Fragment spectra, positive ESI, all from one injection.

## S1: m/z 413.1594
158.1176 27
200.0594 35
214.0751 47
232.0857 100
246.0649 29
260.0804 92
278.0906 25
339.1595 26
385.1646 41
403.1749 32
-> Mass differences fit CO to 385.1646, C2H2O3 to 339.1595. Small ions: 158.1176 C8H16NO2+. RT = 1.8 min

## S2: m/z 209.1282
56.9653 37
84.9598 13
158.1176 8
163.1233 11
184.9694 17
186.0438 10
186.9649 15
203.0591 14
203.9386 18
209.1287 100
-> Best ion formula, uncertain: C11H17N2O2+. Much of the strong signal is not assigned to this ion. RT = 1.9 min

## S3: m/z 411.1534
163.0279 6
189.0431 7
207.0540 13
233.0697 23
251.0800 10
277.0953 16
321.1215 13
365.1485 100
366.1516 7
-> Mass differences fit CH2O2 to 365.1485. Formula candidates: C14H27N4O8S+ 0.11. RT = 2.0 min

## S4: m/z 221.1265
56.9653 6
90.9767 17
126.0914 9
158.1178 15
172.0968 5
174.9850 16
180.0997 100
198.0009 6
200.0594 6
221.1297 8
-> Small ions: 158.1178 C8H16NO2+, 126.0914 C7H12NO+. RT = 1.8 min

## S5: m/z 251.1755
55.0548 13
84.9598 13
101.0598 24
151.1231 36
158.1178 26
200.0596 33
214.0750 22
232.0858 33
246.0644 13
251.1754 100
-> Best ion formula, uncertain: C14H23N2O2+. RT = 1.9 min

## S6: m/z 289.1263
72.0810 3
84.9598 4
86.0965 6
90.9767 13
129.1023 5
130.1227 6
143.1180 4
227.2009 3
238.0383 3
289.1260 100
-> Small ions: 143.1180 C7H15N2O+, 129.1023 C6H13N2O+, 86.0965 C5H12N+, 72.0810 C4H10N+. Often a marker: 86.0965 (leucine or isoleucine immonium); isomers are possible. RT = 2.0 min

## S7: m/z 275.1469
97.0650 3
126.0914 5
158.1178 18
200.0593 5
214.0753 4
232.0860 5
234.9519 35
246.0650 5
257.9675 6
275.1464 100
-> Composition C11H24NaO6+; not identified further. Another ion of the same compound would help confirm this. RT = 1.9 min

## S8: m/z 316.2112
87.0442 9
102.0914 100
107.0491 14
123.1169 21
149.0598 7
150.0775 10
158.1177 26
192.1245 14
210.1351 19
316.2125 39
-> Likely formula C16H29NO5 ([M+H]+, ion C16H30NO5+). This scan alone may not settle the call. RT = 1.9 min.
Possible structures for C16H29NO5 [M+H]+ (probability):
- 0.44 COC(=O)CCC(=O)OCCN1C(C)(C)CC(O)CC1(C)C
- 0.05 C=C(CC(=O)OC)OOCCN1C(C)(C)CC(O)CC1(C)C
- 0.03 COC(=O)CCC(=O)OCCN1C(C)(C)CCC(O)C1(C)C
- 0.48 other
Peak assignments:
- 87.0442 C4H7O2+
- 102.0914 C5H12NO+
- 107.0491 C7H7O+
- 123.1169 C9H15+ (loss of C7H15NO5)
- 149.0598 C9H9O2+ (loss of C7H21NO3)
- 158.1177 C8H16NO2+ (loss of C8H14O3)
- 316.2125 C16H30NO5+ precursor

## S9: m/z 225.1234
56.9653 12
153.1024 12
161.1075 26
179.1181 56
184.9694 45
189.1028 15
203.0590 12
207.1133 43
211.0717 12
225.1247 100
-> Likely formula C11H16N2O3 ([M+H]+, ion C11H17N2O3+). RT = 2.0 min.
Peak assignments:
- 153.1024 C8H13N2O+ (loss of C3H4O2)
- 161.1075 C10H13N2+ (loss of CH2O2 + H2O)
- 179.1181 C10H15N2O+ (loss of CH2O2)
- 189.1028 C11H13N2O+ (loss of 2 H2O)
- 207.1133 C11H15N2O2+ (loss of H2O)
- 225.1247 C11H17N2O3+ precursor

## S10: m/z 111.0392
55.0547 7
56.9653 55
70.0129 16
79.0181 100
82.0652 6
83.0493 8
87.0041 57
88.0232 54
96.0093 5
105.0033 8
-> Unknown. RT = 1.8 min

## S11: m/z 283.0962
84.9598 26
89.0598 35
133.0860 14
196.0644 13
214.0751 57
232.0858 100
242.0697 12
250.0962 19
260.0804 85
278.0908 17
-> Small ions: 89.0598 C4H9O2+. Often a marker: 89.0598 (polyethylene glycol unit); isomers are possible. RT = 1.8 min

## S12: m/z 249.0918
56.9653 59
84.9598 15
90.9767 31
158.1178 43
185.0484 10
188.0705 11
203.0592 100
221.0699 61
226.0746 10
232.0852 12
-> Small ions: 158.1178 C8H16NO2+. RT = 1.9 min

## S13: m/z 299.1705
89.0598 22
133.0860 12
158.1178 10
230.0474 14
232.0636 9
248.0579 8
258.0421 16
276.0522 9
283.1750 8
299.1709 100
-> Small ions: 158.1178 C8H16NO2+, 89.0598 C4H9O2+. Often a marker: 89.0598 (polyethylene glycol unit); isomers are possible. RT = 1.8 min

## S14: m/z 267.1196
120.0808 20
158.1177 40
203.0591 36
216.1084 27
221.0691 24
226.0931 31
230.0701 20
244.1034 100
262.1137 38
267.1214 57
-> No annotation. RT = 1.8 min

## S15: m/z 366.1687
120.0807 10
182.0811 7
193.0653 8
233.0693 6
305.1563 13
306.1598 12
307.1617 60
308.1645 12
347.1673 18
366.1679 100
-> Small ions: 120.0807 C8H10N+. Often a marker: 120.0807 (phenylalanine immonium); isomers are possible. RT = 2.0 min

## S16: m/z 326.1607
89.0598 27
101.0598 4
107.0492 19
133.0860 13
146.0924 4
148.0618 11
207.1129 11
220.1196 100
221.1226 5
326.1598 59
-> Small ions: 107.0492 C7H7O+, 89.0598 C4H9O2+. Often a marker: 89.0598 (polyethylene glycol unit); isomers are possible. RT = 2.0 min

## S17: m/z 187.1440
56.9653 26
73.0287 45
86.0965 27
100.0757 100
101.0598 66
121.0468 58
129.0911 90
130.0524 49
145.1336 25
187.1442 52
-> Likely formula C9H18N2O2 ([M+H]+, ion C9H19N2O2+). RT = 1.8 min.
Peak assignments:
- 73.0287 C3H5O2+ (loss of C6H14N2)
- 86.0965 C5H12N+ (loss of C4H7NO2)
- 100.0757 C5H10NO+ (loss of C4H9NO)
- 101.0598 C5H9O2+ (loss of C4H10N2)
- 129.0911 C7H13O2+ (loss of C2H6N2)
- 145.1336 C7H17N2O+ (loss of C2H2O)
- 187.1442 C9H19N2O2+ precursor

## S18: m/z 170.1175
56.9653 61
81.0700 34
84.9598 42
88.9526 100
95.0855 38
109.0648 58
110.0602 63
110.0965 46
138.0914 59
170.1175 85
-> Likely formula C9H15NO2 ([M+H]+, ion C9H16NO2+). RT = 2.0 min.
Possible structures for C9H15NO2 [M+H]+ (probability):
- 0.08 Piperidione, CCC1(CC)C(=O)CCNC1=O
- 0.04 N-butanoyl-2-methylbut-2-enamide, CC=C(C)C(=O)NC(=O)CCC
- 0.88 other
Peak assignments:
- 81.0700 C6H9+ (loss of C3H7NO2)
- 95.0855 C7H11+ (loss of C2H5NO2)
- 109.0648 C7H9O+ (loss of C2H7NO)
- 110.0602 C6H8NO+ (loss of C3H8O)
- 110.0965 C7H12N+ (loss of C2H4O2)
- 138.0914 C8H12NO+ (loss of CH4O)
- 170.1175 C9H16NO2+ precursor

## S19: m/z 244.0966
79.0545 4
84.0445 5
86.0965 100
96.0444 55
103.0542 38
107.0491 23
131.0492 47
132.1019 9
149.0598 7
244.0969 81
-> Best ion formula, uncertain: C14H14NO3+. RT = 2.1 min.
Possible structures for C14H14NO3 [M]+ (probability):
- 0.46 2-(3-hydroxypyridin-1-ium-1-yl)-3-phenylpropanoate, O=C(O)C(Cc1ccccc1)[n+]1cccc(O)c1
- 0.54 other
Peak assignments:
- 79.0545 C6H7+ (loss of C8H7NO3)
- 84.0445 C4H6NO+ (loss of C10H8O2)
- 96.0444 C5H6NO+ (loss of C9H8O2)
- 103.0542 C8H7+ (loss of C6H7NO3)
- 107.0491 C7H7O+ (loss of C7H7NO2)
- 131.0492 C9H7O+ (loss of C5H7NO2)
- 149.0598 C9H9O2+ (loss of C5H5NO)
- 244.0969 C14H14NO3+ precursor

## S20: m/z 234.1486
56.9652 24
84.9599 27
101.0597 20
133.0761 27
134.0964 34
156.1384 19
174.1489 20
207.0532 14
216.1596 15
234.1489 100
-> Best ion formula, uncertain: C14H20NO2+. This scan alone may not settle the call. RT = 2.0 min

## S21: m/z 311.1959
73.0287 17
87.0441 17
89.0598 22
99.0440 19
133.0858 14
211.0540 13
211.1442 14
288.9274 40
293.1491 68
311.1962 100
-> Best ion formula, uncertain: C16H27N2O4+. This scan alone may not settle the call. RT = 2.0 min.
Peak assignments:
- 73.0287 C3H5O2+
- 87.0441 C4H7O2+
- 99.0440 C5H7O2+
- 211.1442 C11H19N2O2+ (loss of C5H8O2)
- 311.1962 C16H27N2O4+ precursor

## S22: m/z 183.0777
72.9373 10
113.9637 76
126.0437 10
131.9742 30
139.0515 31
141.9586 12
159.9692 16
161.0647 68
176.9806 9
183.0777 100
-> Best ion formula, uncertain: C6H16O4P+. This spectrum alone may not be enough to confirm it. Much of the strong signal is not assigned to this ion. RT = 2.0 min

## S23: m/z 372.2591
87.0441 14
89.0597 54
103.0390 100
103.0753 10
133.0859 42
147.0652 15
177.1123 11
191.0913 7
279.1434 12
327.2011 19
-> Likely formula C16H34O8 ([M+NH4]+, ion C16H38NO8+). RT = 2.0 min.
Possible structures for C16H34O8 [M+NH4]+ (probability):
- 0.13 CCOCCOCCOCCOCCOCCOCCOCCO
- 0.87 other
Peak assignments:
- 87.0441 C4H7O2+
- 89.0597 C4H9O2+
- 103.0390 C4H7O3+
- 103.0753 C5H11O2+
- 147.0652 C6H11O4+
- 177.1123 C8H17O4+ (loss of C8H21NO4)
- 191.0913 C8H15O5+ (loss of C8H23NO3)
- 327.2011 C14H31O8+ (loss of C2H7N)

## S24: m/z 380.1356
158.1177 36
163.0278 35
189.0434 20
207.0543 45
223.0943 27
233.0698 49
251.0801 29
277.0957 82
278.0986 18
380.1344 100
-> Small ions: 158.1177 C8H16NO2+. RT = 1.8 min

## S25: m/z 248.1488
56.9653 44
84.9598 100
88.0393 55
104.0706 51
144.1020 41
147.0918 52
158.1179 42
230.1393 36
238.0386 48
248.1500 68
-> Best ion formula, uncertain: C11H22NO5+. This scan alone may not settle the call. RT = 2.0 min

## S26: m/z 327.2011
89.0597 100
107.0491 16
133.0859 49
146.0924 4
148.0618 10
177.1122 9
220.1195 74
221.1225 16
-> Tentatively heptaethylene glycol, OCCOCCOCCOCCOCCOCCOCCO (C14H30O8, [M+H]+). RT = 2.0 min.
Possible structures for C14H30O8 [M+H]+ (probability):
- 0.68 heptaethylene glycol, OCCOCCOCCOCCOCCOCCOCCO
- 0.32 other
Peak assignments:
- 89.0597 C4H9O2+
- 107.0491 C7H7O+
- 177.1122 C8H17O4+ (loss of C6H14O4)

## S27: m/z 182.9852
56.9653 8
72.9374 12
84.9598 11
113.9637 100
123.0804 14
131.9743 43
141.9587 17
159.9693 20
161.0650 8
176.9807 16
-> Likely inorganic or metal-containing ion. RT = 1.9 min

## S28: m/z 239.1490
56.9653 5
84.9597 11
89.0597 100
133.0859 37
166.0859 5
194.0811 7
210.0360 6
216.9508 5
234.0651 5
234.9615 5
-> Likely pentaethylene glycol, OCCOCCOCCOCCOCCO (C10H22O6, [M+H]+). Class: Organooxygen compounds. RT = 2.0 min.
Possible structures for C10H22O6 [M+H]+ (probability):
- 0.84 pentaethylene glycol, OCCOCCOCCOCCOCCO
- 0.16 other
Peak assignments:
- 89.0597 C4H9O2+ (loss of C6H14O4)

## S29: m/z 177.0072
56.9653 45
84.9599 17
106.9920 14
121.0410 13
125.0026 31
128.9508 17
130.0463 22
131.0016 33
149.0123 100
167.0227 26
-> Likely calcium adduct ion: CaC4H9O5+. RT = 1.9 min

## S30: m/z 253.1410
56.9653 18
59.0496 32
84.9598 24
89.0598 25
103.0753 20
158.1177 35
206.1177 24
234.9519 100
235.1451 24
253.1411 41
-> Small ions: 158.1177 C8H16NO2+, 89.0598 C4H9O2+, 59.0496 C3H7O+. Often a marker: 89.0598 (polyethylene glycol unit); isomers are possible. RT = 1.8 min

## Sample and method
Sample origin: Homo sapiens
Acquired on: Q Exactive
Study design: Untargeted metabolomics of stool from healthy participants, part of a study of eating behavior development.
Clinical group: healthy
Extract: ethanol-water (9:1)
Method: C18 RP-UHPLC, Q Exactive, positive mode
Material: stool
Dataset: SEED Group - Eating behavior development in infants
